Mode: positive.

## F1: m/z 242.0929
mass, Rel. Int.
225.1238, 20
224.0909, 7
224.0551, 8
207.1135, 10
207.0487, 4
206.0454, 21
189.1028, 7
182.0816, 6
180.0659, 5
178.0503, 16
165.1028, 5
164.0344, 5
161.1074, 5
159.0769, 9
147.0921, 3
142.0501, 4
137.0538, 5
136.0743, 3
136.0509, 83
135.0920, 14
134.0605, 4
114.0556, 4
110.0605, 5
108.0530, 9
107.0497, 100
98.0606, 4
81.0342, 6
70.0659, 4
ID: Candidate ion formulas, none certain: C13H12N3O2+ 0.62. Top candidate: [M+H]+ of C13H11N3O2. Assuming C13H12N3O2+: peaks explained: 136.0509 C6H6N3O+, 110.0605 C6H8NO+, 107.0497 C7H7O+, 81.0342 C5H5O+. Eluted at 115 s.

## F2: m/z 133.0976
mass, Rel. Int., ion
133.0967, 8, precursor
116.0712, 64, C5H10NO2+ (NH3 lost)
115.0872, 58, C5H11N2O+ (H2O lost)
111.0446, 14, 
106.0737, 7, 
106.0657, 16, 
105.0705, 52, 
104.0714, 8, C4H10NO2+ (CH3N lost)
98.0608, 25, C5H8NO+ (H2O + NH3 lost)
90.0556, 7, C3H8NO2+ (C2H5N lost)
89.0604, 17, C4H9O2+ (CH4N2 lost)
88.0764, 28, C4H10NO+ (CH3NO lost)
88.0401, 10, C3H6NO2+ (C2H7N lost)
88.0221, 11, 
87.1006, 11, 
87.0640, 8, 
87.0560, 11, C3H7N2O+ (C2H6O lost)
86.0608, 100, C4H8NO+ (CH5NO lost)
79.0550, 11, 
74.0609, 33, C3H8NO+ (C2H5NO lost)
74.0245, 34, C2H4NO2+ (C3H9N lost)
73.0294, 8, C3H5O2+ (C2H8N2 lost)
71.0499, 20, C4H7O+ (CH6N2O lost)
70.0659, 16, C4H8N+ (CH5NO2 lost)
69.0345, 7, C4H5O+ (CH8N2O lost)
62.0610, 79, C2H8NO+ (C3H5NO lost)
60.0453, 8, C2H6NO+ (C3H7NO lost)
56.0504, 10, C3H6N+ (C2H7NO2 lost)
ID: C5H13N2O2+; most likely C5H12N2O2 as [M+H]+. No structure assigned. Eluted at 115 s.

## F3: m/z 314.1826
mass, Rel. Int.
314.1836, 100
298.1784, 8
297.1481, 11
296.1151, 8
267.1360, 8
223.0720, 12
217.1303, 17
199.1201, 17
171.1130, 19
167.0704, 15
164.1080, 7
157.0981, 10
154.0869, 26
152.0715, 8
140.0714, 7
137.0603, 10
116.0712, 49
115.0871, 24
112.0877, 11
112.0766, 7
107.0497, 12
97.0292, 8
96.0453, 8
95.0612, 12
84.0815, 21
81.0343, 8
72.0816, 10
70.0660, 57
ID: Candidate ion formulas, none certain: C13H24N5O4+ 0.23. Low-mass fragments fit 157.0981 C7H13N2O2+, 154.0869 C8H12NO2+, 137.0603 C8H9O2+, 116.0712 C5H10NO2+, 115.0871 C5H11N2O+, 112.0877 C5H10N3+, 112.0766 C6H10NO+, 107.0497 C7H7O+, 97.0292 C5H5O2+, 96.0453 C5H6NO+, 95.0612 C5H7N2+, 84.0815 C5H10N+, 81.0343 C5H5O+, 72.0816 C4H10N+, 70.0660 C4H8N+. Eluted at 115 s.

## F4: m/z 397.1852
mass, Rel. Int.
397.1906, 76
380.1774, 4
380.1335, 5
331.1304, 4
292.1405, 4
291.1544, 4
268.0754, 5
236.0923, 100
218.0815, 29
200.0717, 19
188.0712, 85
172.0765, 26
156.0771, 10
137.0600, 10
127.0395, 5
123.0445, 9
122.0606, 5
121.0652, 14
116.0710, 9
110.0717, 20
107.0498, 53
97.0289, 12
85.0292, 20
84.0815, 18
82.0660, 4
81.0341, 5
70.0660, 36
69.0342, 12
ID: Low-mass fragments fit 156.0771 C6H10N3O2+, 127.0395 C6H7O3+, 123.0445 C7H7O2+, 121.0652 C8H9O+, 116.0710 C5H10NO2+, 110.0717 C5H8N3+, 107.0498 C7H7O+, 97.0289 C5H5O2+, 85.0292 C4H5O2+, 84.0815 C5H10N+, 70.0660 C4H8N+, 69.0342 C4H5O+. Eluted at 116 s.

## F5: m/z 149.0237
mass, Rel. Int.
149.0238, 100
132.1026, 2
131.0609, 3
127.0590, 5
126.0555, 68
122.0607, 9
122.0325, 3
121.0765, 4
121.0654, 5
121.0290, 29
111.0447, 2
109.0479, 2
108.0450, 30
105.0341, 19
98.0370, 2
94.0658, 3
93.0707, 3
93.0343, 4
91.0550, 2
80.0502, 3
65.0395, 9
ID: Tentative composition C8H5O3+. May be an in-source fragment. Eluted at 116 s.

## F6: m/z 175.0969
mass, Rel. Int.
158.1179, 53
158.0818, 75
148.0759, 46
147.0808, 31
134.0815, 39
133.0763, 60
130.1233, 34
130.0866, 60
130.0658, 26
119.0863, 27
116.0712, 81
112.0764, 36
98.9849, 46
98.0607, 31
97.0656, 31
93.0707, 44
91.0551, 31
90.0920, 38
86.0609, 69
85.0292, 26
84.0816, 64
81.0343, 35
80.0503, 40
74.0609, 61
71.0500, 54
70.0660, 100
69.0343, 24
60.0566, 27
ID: Low-mass fragments fit 134.0815 C5H12NO3+, 133.0763 C8H9N2+, 130.0866 C6H12NO2+, 130.0658 C9H8N+, 116.0712 C5H10NO2+, 112.0764 C6H10NO+, 98.0607 C5H8NO+, 97.0656 C6H9O+, 85.0292 C4H5O2+, 84.0816 C5H10N+, 80.0503 C5H6N+, 70.0660 C4H8N+, 69.0343 C4H5O+. Eluted at 116 s.

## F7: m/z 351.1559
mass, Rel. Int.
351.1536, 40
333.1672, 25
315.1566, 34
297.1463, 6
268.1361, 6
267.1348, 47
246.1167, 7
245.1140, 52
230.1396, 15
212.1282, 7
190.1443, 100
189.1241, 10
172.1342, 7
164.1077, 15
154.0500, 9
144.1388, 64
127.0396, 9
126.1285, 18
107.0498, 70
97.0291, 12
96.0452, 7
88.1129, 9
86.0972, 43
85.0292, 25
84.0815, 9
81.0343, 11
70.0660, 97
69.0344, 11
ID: Candidate ion formulas, none certain: C17H23N2O6+ 0.51. Top candidate: [M+H]+ of C17H22N2O6. Assuming C17H23N2O6+: main product ions: 297.1463 C14H21N2O5+, 267.1348 C13H19N2O4+, 245.1140 C10H17N2O5+, 230.1396 C11H20NO4+, 189.1241 C8H17N2O3+, 172.1342 C9H18NO2+, 164.1077 C10H14NO+, 154.0500 C7H8NO3+, 144.1388 C8H18NO+, 127.0396 C6H7O3+, 126.1285 C8H16N+, 107.0498 C7H7O+, 97.0291 C5H5O2+, 96.0452 C5H6NO+, 88.1129 C5H14N+, 86.0972 C5H12N+, 85.0292 C4H5O2+, 84.0815 C5H10N+, 81.0343 C5H5O+, 70.0660 C4H8N+, 69.0344 C4H5O+. Eluted at 116 s.

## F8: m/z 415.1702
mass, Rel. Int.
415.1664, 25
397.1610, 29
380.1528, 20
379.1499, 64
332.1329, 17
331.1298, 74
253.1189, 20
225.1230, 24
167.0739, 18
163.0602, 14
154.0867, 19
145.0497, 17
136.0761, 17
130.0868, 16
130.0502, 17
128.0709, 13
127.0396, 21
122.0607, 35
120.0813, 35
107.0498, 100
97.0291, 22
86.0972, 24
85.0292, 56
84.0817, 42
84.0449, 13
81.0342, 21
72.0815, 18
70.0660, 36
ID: Precursor loses H2O to 397.1610, 2 H2O to 379.1499, C6H10O5 to 253.1189. Low-mass fragments fit 154.0867 C8H12NO2+, 136.0761 C8H10NO+, 130.0868 C6H12NO2+, 130.0502 C5H8NO3+, 128.0709 C6H10NO2+, 127.0396 C6H7O3+, 122.0607 C7H8NO+, 120.0813 C8H10N+, 107.0498 C7H7O+, 97.0291 C5H5O2+, 86.0972 C5H12N+, 85.0292 C4H5O2+, 84.0817 C5H10N+, 84.0449 C4H6NO+, 81.0342 C5H5O+, 72.0815 C4H10N+, 70.0660 C4H8N+. Eluted at 116 s.

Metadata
Sample origin: Cyrtopodium glutiniferum
Acquired on: Q Exactive Plus
Study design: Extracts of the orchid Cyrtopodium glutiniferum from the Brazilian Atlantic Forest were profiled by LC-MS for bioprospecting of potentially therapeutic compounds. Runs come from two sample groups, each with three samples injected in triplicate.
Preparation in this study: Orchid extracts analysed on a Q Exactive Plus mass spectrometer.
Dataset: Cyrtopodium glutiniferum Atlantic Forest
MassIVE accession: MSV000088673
